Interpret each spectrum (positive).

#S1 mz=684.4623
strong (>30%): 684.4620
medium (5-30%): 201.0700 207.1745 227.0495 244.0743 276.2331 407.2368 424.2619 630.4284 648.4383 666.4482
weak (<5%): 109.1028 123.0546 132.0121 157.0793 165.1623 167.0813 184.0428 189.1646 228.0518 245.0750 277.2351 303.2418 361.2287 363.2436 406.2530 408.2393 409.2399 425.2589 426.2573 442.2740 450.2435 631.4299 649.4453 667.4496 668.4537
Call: Mass differences fit H2O to 666.4482, 2 H2O to 648.4383, 3 H2O to 630.4284. No formula scored well. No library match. Retention 4.3 min.

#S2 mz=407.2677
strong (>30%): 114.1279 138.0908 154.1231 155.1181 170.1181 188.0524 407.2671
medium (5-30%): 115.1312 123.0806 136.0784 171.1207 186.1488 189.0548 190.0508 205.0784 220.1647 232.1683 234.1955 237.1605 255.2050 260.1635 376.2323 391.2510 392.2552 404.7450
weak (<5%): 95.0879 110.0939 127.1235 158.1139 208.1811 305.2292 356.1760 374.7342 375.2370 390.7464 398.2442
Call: Fragments with one fitting formula: 170.1181 C9H16NO2+, 154.1231 C9H16NO+, 114.1279 C7H16N+. No formula scored well. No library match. Retention 3.1 min.

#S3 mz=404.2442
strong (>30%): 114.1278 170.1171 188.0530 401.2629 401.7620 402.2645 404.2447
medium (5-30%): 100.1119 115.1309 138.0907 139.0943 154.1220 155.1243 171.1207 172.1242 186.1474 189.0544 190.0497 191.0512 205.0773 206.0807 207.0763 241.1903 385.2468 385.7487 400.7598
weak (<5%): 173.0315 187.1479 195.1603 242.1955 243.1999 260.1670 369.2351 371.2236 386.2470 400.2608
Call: Fragments with one fitting formula: 114.1278 C7H16N+, 100.1119 C6H14N+. No formula scored well. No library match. Retention 3.1 min.

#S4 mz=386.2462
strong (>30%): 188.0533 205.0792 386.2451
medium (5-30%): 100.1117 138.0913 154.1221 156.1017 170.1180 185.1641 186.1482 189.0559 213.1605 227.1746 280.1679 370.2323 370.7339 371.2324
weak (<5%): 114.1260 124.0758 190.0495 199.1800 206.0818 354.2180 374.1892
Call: Fragments with one fitting formula: 170.1180 C9H16NO2+, 100.1117 C6H14N+. No formula scored well. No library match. Retention 2.9 min.

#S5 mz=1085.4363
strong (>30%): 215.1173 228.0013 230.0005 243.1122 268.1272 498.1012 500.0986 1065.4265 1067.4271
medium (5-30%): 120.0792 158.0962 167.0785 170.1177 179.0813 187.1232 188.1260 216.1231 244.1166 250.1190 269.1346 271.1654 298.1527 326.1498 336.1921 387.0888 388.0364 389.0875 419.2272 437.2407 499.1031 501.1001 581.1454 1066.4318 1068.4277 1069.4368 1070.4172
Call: Mass differences fit H2O to 1067.4271, HF to 1065.4265. Fragments with one fitting formula: 158.0962 C11H12N+. No formula scored well. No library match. Retention 3.3 min.

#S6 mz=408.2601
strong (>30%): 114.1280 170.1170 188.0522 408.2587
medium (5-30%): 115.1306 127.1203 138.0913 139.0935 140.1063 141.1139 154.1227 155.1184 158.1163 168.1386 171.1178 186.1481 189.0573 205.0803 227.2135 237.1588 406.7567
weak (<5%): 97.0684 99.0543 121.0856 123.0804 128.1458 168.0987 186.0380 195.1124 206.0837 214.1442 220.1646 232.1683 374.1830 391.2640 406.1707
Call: Fragments with one fitting formula: 155.1184 C8H15N2O+, 114.1280 C7H16N+. No formula scored well. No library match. Retention 3.2 min.

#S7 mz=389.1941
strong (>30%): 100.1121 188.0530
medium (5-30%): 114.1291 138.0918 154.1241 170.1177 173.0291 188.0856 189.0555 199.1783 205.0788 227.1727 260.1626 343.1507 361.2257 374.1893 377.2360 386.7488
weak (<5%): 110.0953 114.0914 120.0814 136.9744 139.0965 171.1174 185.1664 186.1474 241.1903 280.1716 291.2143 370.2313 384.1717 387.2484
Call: Tentative composition C20H30NaO6+. This scan alone may not settle the call. Some main peaks are unassigned, so the spectrum may be mixed. Retention 3.1 min.

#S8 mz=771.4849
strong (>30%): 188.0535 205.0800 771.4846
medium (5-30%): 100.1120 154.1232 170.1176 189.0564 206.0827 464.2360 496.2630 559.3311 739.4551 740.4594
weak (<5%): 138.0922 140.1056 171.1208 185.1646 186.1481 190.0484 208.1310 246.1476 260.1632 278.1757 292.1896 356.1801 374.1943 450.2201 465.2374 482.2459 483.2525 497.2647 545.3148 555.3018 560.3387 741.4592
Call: C41H67N6O6S+; most likely C41H66N6O6S as [M+H]+. No structure assigned. Likely class: Peptidomimetics. Retention 3.0 min.
Structure candidates for C41H66N6O6S [M+H]+, most likely first: CCC(C)C(C(CC(=O)N1CCCC1C(OC)C(C)C(=O)NC(Cc1ccccc1)c1nccs1)OC)N(C)C(=O)C(NC(=O)C(NC)C(C)C)C(C)C 0.30; CCC(C)C(C(CC(=O)N1CCCC1C(OC)C(C)C(=O)NC(Cc1ccccc1)c1nccs1)OC)N(C)C(=O)C(NC(=O)C(C)(C)CNC)C(C)C 0.04; none of these 0.66
Peak formulas, by exact mass: 100.1120 C6H14N+; 138.0922 C8H12NO+; 154.1232 C9H16NO+; 170.1176 C9H16NO2+; 186.1481 C10H20NO2+; 188.0535 C11H10NS+; 205.0800 C11H13N2S+; 292.1896 C17H26NO3+; 464.2360 C27H34N3O2S+; 496.2630 C28H38N3O3S+; 555.3018 C30H43N4O4S+; 559.3311 C30H47N4O4S+; 739.4551 C40H63N6O5S+ (loss of CH4O); 771.4846 C41H67N6O6S+ precursor

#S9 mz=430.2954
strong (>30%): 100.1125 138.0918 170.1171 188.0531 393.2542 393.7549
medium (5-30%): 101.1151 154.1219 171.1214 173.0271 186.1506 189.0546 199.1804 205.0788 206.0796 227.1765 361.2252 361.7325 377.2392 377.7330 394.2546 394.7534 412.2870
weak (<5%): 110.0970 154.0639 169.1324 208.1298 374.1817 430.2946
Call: Tentative composition C26H40NO4+. This scan alone may not settle the call. Some main peaks are unassigned, so the spectrum may be mixed. Retention 3.0 min.

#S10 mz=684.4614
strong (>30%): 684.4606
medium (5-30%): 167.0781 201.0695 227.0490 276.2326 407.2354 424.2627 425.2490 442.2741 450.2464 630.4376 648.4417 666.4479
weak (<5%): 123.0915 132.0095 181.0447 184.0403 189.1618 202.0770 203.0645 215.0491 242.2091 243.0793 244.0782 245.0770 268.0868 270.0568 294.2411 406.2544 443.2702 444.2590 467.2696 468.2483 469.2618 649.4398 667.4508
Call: Mass differences fit H2O to 666.4479, 2 H2O to 648.4417. Fragments with one fitting formula: 123.0915 C7H11N2+. No formula scored well. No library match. Retention 4.9 min.

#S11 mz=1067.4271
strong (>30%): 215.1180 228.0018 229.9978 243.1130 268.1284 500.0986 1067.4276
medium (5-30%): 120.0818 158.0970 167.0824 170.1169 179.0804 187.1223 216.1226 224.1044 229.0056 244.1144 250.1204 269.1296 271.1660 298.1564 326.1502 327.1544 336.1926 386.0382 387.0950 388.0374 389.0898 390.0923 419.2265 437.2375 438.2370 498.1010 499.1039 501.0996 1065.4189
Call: Fragments with one fitting formula: 158.0970 C11H12N+, 120.0818 C8H10N+. No formula scored well. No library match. Retention 3.4 min.

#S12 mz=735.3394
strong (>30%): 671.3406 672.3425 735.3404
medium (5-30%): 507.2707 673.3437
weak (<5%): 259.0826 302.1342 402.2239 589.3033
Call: C37H52N4NaO8S+; most likely C37H52N4O8S as [M+Na]+. No structure assigned. This ion alone may not settle the call. Retention 3.3 min.

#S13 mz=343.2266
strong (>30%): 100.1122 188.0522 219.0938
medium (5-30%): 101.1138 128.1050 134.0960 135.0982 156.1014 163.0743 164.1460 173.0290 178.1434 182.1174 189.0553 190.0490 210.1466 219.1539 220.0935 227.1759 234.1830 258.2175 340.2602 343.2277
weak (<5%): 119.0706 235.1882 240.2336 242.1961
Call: Fragments with one fitting formula: 134.0960 C9H12N+, 100.1122 C6H14N+. No formula scored well. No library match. Retention 3.3 min.

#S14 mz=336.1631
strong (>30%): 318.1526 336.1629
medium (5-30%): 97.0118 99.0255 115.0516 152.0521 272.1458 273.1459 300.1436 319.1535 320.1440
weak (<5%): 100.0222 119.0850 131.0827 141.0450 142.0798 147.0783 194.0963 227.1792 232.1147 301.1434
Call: Tentative composition C18H26NO3S+. Retention 3.0 min.
Peak formulas, by exact mass: 99.0255 C5H7S+; 100.0222 C4H6NS+; 119.0850 C9H11+; 152.0521 C8H10NS+; 227.1792 C17H23+; 232.1147 C14H18NS+; 272.1458 C17H22NS+ (loss of CH2O2 + H2O); 318.1526 C18H24NO2S+ (loss of H2O); 320.1440 C18H24O3S+•; 336.1629 C18H26NO3S+ precursor

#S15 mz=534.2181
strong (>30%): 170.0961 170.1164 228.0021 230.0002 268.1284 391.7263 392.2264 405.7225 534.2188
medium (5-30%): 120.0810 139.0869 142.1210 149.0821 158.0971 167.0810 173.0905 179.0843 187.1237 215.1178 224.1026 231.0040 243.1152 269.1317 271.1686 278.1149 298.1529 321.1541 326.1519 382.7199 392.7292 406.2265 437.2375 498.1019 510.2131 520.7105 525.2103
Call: Fragments with one fitting formula: 170.0961 C12H12N+, 158.0971 C11H12N+, 139.0869 C7H11N2O+, 120.0810 C8H10N+. No formula scored well. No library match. Retention 3.4 min.

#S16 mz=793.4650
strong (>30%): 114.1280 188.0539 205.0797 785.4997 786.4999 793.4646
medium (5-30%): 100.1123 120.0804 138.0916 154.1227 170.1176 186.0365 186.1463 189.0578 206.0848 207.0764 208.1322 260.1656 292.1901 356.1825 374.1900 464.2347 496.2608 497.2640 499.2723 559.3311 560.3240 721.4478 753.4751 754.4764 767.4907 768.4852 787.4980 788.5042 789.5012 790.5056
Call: Tentative composition C41H66N6NaO6S+. This scan alone may not settle the call. Retention 3.1 min.
Structure candidates for C41H66N6O6S [M+Na]+, most likely first: CCC(C)C(C(CC(=O)N1CCCC1C(OC)C(C)C(=O)NC(Cc1ccccc1)c1nccs1)OC)N(C)C(=O)C(NC(=O)C(NC)C(C)C)C(C)C 0.37; CCC(C)C(C(CC(=O)N1CCCC1C(OC)C(C)C(=O)NC(Cc1ccccc1)c1nccs1)OC)N(C)C(=O)C(NC(=O)C(C)(C)CNC)C(C)C 0.11; none of these 0.52
Peak formulas, by exact mass: 100.1123 C6H14N+; 114.1280 C7H16N+; 120.0804 C8H10N+; 138.0916 C8H12NO+; 154.1227 C9H16NO+; 170.1176 C9H16NO2+; 207.0764 C10H11N2O3+; 208.1322 C12H18NO2+; 260.1656 C16H22NO2+; 793.4646 C41H66N6NaO6S+ precursor

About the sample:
Sample origin: Cyanobacteria
Mass spectrometer: maXis
Study design: A library of fractions from cyanobacterial collections was profiled by LC-MS/MS for natural product discovery on plates 32, 33 and 34. Runs are fractions of different collections plus solvent blanks; no experimental groups are compared.
Dataset: Cyanobacteria Plate 32 33 34
Repository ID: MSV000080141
